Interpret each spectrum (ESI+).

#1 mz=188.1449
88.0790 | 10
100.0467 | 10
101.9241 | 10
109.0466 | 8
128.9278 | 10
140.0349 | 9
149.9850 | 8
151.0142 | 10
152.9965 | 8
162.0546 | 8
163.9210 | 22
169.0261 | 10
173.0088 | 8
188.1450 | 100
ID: No confident formula. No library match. Eluted at 1.5 min.

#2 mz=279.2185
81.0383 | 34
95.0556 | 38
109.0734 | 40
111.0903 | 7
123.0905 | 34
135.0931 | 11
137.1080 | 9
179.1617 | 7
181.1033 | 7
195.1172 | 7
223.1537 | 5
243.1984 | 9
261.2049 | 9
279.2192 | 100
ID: Mass differences fit C4H8 to 223.1537. Fragments with one fitting formula: 137.1080 C8H13N2+. No confident formula. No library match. Eluted at 6.8 min.

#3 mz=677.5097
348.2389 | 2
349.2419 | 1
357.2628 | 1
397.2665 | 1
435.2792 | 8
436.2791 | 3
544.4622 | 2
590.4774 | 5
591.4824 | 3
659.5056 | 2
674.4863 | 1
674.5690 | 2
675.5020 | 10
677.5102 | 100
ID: Tentative composition C37H70N2NaO7+. Eluted at 9.2 min.

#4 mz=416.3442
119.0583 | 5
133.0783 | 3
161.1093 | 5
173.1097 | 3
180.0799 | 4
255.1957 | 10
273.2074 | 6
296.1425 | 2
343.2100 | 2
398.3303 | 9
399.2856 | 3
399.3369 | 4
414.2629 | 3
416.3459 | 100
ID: Mass differences fit H2O to 398.3303. No confident formula. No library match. Eluted at 4.5 min.

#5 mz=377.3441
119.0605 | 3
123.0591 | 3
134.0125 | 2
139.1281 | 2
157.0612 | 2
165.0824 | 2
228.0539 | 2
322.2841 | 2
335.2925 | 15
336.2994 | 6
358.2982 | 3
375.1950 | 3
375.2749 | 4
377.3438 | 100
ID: Fragments with one fitting formula: 119.0605 C7H7N2+. No confident formula. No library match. Eluted at 8.3 min.

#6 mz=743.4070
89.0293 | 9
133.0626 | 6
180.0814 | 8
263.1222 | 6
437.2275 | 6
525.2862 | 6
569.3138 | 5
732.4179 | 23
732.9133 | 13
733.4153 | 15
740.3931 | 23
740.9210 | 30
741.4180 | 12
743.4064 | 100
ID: No confident formula. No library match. Eluted at 3.4 min.

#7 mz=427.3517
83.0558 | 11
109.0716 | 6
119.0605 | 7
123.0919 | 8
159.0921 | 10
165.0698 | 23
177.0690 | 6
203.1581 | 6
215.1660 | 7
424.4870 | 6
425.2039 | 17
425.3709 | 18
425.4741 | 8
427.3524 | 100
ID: Fragments with one fitting formula: 159.0921 C10H11N2+, 123.0919 C7H11N2+, 119.0605 C7H7N2+. Often a marker: 159.0921 (tryptophan immonium); isomers are possible. No confident formula. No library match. Eluted at 8.3 min.

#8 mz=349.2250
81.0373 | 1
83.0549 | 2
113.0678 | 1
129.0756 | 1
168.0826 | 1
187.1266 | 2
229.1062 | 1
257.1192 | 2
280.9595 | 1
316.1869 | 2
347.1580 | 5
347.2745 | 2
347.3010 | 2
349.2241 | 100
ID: No confident formula. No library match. Eluted at 6.1 min.

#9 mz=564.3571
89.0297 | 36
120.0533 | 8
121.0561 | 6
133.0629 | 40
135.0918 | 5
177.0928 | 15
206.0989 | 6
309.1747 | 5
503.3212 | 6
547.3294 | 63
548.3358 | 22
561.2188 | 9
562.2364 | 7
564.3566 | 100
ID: Mass differences fit NH3 to 547.3294. Fragments with one fitting formula: 135.0918 C8H11N2+. No confident formula. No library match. Eluted at 2.7 min.

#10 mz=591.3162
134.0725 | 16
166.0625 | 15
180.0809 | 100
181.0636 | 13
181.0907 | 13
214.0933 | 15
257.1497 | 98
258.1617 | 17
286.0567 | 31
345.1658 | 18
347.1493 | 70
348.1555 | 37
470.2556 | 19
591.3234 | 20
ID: No confident formula. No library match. Eluted at 5.0 min.

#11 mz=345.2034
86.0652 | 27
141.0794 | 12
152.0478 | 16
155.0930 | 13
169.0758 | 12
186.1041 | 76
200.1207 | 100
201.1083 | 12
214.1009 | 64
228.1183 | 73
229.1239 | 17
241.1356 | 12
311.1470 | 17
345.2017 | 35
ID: No confident formula. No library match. Eluted at 2.0 min.

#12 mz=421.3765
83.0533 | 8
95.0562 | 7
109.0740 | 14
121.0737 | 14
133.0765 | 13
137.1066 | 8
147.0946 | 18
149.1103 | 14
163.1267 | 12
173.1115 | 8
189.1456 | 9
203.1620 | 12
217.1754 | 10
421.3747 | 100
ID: Fragments with one fitting formula: 137.1066 C8H13N2+, 133.0765 C8H9N2+. No confident formula. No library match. Eluted at 8.8 min.

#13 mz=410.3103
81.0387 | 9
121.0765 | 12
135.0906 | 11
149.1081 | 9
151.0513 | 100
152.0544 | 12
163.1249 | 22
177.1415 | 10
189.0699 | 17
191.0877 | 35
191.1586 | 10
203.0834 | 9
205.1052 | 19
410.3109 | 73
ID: Fragments with one fitting formula: 121.0765 C7H9N2+. No confident formula. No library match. Eluted at 8.3 min.

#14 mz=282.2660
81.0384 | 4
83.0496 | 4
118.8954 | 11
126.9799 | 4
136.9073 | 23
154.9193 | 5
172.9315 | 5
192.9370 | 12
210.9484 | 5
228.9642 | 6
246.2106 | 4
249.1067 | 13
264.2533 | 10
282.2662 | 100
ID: Mass differences fit H2O to 264.2533. No confident formula. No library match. Eluted at 5.5 min.

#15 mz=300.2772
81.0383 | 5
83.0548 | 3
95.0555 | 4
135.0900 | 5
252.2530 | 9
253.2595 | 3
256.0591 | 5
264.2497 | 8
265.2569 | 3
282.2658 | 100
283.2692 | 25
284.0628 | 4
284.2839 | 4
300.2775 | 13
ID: Mass differences fit H2O to 282.2658. No confident formula. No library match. Eluted at 5.5 min.

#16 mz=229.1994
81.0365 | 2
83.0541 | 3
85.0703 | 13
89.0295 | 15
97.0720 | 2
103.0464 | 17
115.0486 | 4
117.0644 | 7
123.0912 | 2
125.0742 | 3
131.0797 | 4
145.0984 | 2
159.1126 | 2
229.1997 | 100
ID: No confident formula. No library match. Eluted at 6.8 min.

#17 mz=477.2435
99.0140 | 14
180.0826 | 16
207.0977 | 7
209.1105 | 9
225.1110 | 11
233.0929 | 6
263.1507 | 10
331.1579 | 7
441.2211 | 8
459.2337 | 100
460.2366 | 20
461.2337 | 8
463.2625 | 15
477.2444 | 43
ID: Candidate ion formulas, none certain: C25H37N2O5S+ 0.63. If right, neutral C25H36N2O5S, [M+H]+. Under C25H37N2O5S+: assigned ions: 459.2337 C25H35N2O4S+, 441.2211 C25H33N2O3S+, 331.1579 C16H27O5S+, 233.0929 C12H13N2O3+, 225.1110 C12H17O4+, 209.1105 C11H17N2S+, 207.0977 C7H15N2O5+. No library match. Eluted at 3.7 min.

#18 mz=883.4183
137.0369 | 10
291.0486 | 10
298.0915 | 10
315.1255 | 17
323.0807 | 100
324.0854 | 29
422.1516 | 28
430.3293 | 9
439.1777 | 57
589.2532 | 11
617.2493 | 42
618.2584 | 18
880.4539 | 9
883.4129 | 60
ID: Tentative composition C49H55N8O8+. Eluted at 3.6 min.
Possible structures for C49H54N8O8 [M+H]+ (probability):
  26% Velpatasvir, COCC1CC(c2ncc(-c3ccc4c(c3)COc3cc5c(ccc6nc(C7CCC(C)N7C(=O)C(NC(=O)OC)C(C)C)[nH]c65)cc3-4)[nH]2)N(C(=O)C(NC(=O)OC)c2ccccc2)C1
  74% something else
Fragment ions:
  298.0915 C13H16NO7+
  323.0807 C21H11N2O2+
  439.1777 C26H23N4O3+
  883.4129 C49H55N8O8+ precursor

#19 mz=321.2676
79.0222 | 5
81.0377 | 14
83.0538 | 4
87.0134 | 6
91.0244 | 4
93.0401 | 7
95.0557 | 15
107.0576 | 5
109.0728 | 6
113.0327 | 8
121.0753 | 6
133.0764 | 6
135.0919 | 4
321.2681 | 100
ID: Fragments with one fitting formula: 121.0753 C7H9N2+. No confident formula. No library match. Eluted at 6.6 min.

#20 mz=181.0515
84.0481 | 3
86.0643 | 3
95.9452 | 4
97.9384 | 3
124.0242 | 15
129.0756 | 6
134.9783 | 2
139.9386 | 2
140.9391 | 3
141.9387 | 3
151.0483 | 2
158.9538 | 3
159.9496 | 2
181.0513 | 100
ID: No confident formula. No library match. Eluted at 1.0 min.

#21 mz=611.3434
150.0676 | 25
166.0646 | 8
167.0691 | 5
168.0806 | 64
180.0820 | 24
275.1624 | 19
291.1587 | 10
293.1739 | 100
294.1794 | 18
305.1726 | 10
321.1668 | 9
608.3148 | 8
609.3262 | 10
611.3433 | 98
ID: No confident formula. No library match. Eluted at 4.1 min.

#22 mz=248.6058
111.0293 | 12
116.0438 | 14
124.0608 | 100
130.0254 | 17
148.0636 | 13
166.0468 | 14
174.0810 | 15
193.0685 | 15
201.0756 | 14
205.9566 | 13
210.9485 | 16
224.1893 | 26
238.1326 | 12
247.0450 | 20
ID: No confident formula. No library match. Eluted at 5.4 min.

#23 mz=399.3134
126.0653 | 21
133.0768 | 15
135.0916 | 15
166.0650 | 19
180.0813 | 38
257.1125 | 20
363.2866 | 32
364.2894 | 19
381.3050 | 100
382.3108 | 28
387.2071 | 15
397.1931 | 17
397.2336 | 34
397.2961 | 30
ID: Fragments with one fitting formula: 135.0916 C8H11N2+, 126.0653 C5H8N3O+. No confident formula. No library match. Eluted at 4.2 min.

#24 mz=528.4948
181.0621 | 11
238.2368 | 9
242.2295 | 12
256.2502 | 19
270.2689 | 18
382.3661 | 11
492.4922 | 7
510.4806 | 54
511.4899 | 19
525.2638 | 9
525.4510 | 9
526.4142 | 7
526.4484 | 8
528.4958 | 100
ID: Mass differences fit H2O to 510.4806. No confident formula. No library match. Eluted at 8.7 min.

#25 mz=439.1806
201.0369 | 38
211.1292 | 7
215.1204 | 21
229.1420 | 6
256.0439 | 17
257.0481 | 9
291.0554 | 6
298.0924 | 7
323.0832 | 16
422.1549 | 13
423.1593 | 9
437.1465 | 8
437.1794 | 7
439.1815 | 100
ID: Candidate ion formulas, none certain: C23H27N4O3S+ 0.40. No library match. Eluted at 2.8 min.

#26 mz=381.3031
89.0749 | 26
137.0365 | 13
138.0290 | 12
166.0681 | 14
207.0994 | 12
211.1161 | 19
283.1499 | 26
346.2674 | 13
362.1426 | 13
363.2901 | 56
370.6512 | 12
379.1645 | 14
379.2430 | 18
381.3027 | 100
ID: Mass differences fit H2O to 363.2901. Fragments with one fitting formula: 138.0290 C5H4N3O2+. No confident formula. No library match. Eluted at 3.8 min.

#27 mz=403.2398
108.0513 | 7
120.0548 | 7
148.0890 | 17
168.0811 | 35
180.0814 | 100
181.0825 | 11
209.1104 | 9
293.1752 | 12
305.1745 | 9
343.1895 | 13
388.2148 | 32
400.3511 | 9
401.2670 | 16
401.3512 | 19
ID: Fragments with one fitting formula: 120.0548 C6H6N3+. No confident formula. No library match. Eluted at 4.3 min.

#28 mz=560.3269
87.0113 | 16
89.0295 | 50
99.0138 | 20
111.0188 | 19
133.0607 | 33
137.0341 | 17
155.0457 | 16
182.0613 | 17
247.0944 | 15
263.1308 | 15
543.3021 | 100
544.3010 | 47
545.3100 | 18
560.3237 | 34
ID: Fragments with one fitting formula: 111.0188 C4H3N2O2+. No confident formula. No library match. Eluted at 2.6 min.

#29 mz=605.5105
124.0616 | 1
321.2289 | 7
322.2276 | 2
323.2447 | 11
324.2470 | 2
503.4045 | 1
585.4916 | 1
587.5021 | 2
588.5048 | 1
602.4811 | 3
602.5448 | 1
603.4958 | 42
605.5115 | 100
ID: Candidate ion formulas, none certain: C33H69N2O7+ 0.57. If right, neutral C33H68N2O7, [M+H]+. Under C33H69N2O7+: main product ions: 587.5021 C33H67N2O6+, 321.2289 C16H33O6+. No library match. Eluted at 9.3 min.

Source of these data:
Sample origin: Homo sapiens
MS platform: maXis
Study design: Evaluation of a fecal sampling kit by LC-MS, comparing swab storage solutions of 95% versus 100% ethanol. Kit components (swabs, solutions) and solvents were run as blanks alongside human fecal swab samples.
Sample: material: feces on swab; treatment: storage in 100% ethanol
Project: 20200205 FecalKit LCMS Evaluation
